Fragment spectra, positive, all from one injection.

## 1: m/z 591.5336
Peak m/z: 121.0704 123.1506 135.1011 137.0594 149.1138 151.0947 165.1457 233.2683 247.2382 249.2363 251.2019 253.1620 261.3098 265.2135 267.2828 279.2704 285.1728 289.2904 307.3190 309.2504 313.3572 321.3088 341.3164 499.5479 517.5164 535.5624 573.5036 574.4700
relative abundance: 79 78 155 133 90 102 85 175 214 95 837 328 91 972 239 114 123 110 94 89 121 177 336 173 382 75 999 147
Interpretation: Composition C38H71O4+; not identified further. This scan alone may not settle the call. RT 1299 s.

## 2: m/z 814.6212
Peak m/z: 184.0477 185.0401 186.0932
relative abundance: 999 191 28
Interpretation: Ion formula probably C46H87NO8P+. What was isolated is the M+2 isotope of that ion. RT 1304 s.

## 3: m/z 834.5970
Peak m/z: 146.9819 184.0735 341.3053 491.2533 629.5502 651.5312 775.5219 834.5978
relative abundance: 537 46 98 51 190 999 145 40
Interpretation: Ion formula probably C46H86NNaO8P+. Class: Glycerophospholipids. Confidence 0.59. RT 1306 s.
Peak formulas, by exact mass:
m/z 834.5978 C46H86NNaO8P+ (precursor)
m/z 775.5219 C43H77NaO8P+
m/z 491.2533 C25H41NaO6P+
m/z 341.3053 C21H41O3+
m/z 146.9819 C2H5NaO4P+

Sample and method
Species: Homo sapiens
Acquired on: LTQ Orbitrap Velos
Time: 48 h post infection
Treatment: mock infection
Method: positive ion mode lipidomics, LC-MS/MS
Strain: Huh7 cell line
Material: cultured cells (lipid extract)
Study: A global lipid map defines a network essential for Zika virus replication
